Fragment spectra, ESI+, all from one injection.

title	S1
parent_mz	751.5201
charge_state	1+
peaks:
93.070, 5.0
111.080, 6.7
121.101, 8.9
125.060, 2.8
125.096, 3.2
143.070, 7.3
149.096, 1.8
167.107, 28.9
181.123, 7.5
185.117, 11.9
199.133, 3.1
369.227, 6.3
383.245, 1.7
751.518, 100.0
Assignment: Tentative formulas, best first: C39H75O13+, score 0.68. Top candidate: [M+H]+ of C39H74O13. Assuming C39H75O13+: peaks explained: 369.227 C20H33O6+, 199.133 C11H19O3+, 185.117 C10H17O3+, 181.123 C11H17O2+, 167.107 C10H15O2+, 149.096 C10H13O+, 143.070 C7H11O3+, 125.096 C8H13O+, 125.060 C7H9O2+, 121.101 C9H13+, 111.080 C7H11O+, 93.070 C7H9+. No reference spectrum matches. Retention 11.6 min.

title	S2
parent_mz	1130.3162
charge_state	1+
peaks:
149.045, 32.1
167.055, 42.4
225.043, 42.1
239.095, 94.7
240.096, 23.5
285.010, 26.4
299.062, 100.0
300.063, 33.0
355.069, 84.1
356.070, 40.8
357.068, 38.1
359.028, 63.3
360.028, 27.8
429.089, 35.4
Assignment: Likely siloxane background ion. Retention 11.7 min.

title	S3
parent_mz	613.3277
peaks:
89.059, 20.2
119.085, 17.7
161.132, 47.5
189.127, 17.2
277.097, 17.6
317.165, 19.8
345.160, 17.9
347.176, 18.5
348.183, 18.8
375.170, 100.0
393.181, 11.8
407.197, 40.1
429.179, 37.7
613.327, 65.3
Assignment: By mass alone: 161.132 C12H17+, 119.085 C9H11+, 89.059 C4H9O2+. Possible markers: 89.059 (polyethylene glycol unit). No confident formula. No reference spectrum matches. Retention 11.7 min.

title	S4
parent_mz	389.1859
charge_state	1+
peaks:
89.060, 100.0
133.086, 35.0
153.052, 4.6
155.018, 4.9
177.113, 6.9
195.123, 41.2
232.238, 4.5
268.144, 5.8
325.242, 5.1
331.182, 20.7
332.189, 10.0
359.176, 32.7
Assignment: Mass differences fit CH2O to 359.176. By mass alone: 133.086 C6H13O3+, 89.060 C4H9O2+. Possible markers: 133.086 (polyethylene glycol unit), 89.060 (polyethylene glycol unit). Tentative formulas, best first: C16H29N4O5S+, score 0.12. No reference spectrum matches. Retention 11.8 min.

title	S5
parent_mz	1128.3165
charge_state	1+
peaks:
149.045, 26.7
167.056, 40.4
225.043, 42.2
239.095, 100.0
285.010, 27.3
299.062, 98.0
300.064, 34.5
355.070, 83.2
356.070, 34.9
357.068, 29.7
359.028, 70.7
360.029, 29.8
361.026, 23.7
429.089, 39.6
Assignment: Likely siloxane background ion. Retention 11.9 min.

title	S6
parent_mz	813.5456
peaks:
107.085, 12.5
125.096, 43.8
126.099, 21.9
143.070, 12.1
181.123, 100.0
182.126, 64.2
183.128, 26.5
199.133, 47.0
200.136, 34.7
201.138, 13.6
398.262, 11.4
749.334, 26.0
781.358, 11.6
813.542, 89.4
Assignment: By mass alone: 143.070 C7H11O3+, 125.096 C8H13O+, 107.085 C8H11+. No confident formula. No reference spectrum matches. Retention 11.9 min.

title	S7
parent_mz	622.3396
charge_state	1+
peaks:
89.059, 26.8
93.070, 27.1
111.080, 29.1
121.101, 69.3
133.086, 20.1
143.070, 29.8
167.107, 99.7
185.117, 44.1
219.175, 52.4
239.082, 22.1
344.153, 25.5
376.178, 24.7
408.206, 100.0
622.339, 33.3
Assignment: By mass alone: 167.107 C10H15O2+, 143.070 C7H11O3+, 133.086 C6H13O3+, 121.101 C9H13+, 111.080 C7H11O+, 93.070 C7H9+, 89.059 C4H9O2+. Possible markers: 133.086 (polyethylene glycol unit), 89.059 (polyethylene glycol unit). No confident formula. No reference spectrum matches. Retention 11.9 min.

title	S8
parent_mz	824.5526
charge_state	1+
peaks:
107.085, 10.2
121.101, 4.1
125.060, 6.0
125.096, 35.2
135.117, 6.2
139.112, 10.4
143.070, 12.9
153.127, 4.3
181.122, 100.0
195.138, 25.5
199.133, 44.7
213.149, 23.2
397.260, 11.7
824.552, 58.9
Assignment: Tentatively CCC1CC2CCC(O2)C(C)C(=O)OC(C)CC2CCC(O2)C(C)C(=O)OC(C(C)C)CC2CCC(O2)C(C)C(=O)OC(C(C)C)CC2CCC(O2)C(C)C(=O)O1 or a related isomer (C45H74O12, [M+NH4]+). Class: Carboxylic acids and derivatives. Retention 12.0 min.
Structure candidates for C45H74O12 [M+NH4]+, most likely first: CCC1CC2CCC(O2)C(C)C(=O)OC(C)CC2CCC(O2)C(C)C(=O)OC(C(C)C)CC2CCC(O2)C(C)C(=O)OC(C(C)C)CC2CCC(O2)C(C)C(=O)O1 0.21; CCC1CC2CCC(O2)C(C)C(=O)OC(C(C)C)CC2CCC(O2)C(C)C(=O)OC(C(C)C)CC2CCC(O2)C(C)C(=O)OC(C)CC2CCC(O2)C(C)C(=O)O1 0.16; CCC1CC2CCC(O2)C(C)C(=O)OC(CC)CC2CCC(O2)C(C)C(=O)OC(C(C)C)CC2CCC(O2)C(C)C(=O)OC(CC)CC2CCC(O2)C(C)C(=O)O1 (in silico) 0.06; something else 0.57
Assigned peaks: 824.552 C45H78NO12+ precursor; 397.260 C25H35NO3+•; 213.149 C12H21O3+; 199.133 C11H19O3+; 195.138 C12H19O2+; 181.122 C11H17O2+; 153.127 C10H17O+; 143.070 C7H11O3+; 139.112 C9H15O+; 135.117 C10H15+; 125.096 C8H13O+; 125.060 C7H9O2+; 121.101 C9H13+; 107.085 C8H11+

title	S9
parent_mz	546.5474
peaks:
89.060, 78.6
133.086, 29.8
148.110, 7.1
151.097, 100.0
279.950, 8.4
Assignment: By mass alone: 151.097 C6H15O4+, 133.086 C6H13O3+, 89.060 C4H9O2+. Possible markers: 133.086 (polyethylene glycol unit), 89.060 (polyethylene glycol unit). No confident formula. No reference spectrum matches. Retention 12.2 min.

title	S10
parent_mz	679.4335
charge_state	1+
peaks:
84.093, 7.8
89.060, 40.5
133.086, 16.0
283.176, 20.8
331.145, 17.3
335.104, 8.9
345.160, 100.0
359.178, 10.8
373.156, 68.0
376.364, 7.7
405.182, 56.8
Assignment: By mass alone: 133.086 C6H13O3+, 89.060 C4H9O2+. Possible markers: 133.086 (polyethylene glycol unit), 89.060 (polyethylene glycol unit). No confident formula. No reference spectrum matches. Retention 12.3 min.

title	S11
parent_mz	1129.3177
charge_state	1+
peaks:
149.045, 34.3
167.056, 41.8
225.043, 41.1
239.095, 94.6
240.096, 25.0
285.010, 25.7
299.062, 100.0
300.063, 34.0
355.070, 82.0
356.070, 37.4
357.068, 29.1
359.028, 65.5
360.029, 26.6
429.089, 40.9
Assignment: Likely siloxane background ion. Retention 12.4 min.

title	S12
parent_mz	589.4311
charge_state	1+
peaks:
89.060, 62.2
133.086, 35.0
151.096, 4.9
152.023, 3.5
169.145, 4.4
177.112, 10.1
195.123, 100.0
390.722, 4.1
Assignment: Tentative composition C30H62NaO9+. This ion alone may not settle the call. Retention 12.5 min.
Assigned peaks: 195.123 C8H19O5+; 177.112 C8H17O4+; 151.096 C6H15O4+; 133.086 C6H13O3+; 89.060 C4H9O2+

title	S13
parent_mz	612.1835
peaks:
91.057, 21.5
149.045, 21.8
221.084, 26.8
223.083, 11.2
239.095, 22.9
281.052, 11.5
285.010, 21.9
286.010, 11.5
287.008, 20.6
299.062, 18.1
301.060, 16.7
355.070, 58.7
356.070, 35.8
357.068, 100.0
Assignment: By mass alone: 149.045 C5H9O5+. No confident formula. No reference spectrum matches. Retention 12.5 min.

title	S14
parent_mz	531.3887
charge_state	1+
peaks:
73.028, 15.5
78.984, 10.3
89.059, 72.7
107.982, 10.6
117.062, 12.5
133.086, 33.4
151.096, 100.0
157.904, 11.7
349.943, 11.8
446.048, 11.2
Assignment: Likely formula C27H56O8 ([M+Na]+, ion C27H56NaO8+). This ion alone may not settle the call. Retention 12.7 min.
Assigned peaks: 151.096 C6H15O4+; 73.028 C3H5O2+

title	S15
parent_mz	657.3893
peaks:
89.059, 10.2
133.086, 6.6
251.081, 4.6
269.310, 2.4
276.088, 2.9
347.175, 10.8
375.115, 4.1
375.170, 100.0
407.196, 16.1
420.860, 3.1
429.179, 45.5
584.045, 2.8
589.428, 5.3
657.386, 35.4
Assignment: By mass alone: 133.086 C6H13O3+, 89.059 C4H9O2+. No confident formula. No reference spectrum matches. Retention 13.0 min.

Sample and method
Sample origin: Amycolatopsis japonicum
Acquired on: Orbitrap ID-X
Preparation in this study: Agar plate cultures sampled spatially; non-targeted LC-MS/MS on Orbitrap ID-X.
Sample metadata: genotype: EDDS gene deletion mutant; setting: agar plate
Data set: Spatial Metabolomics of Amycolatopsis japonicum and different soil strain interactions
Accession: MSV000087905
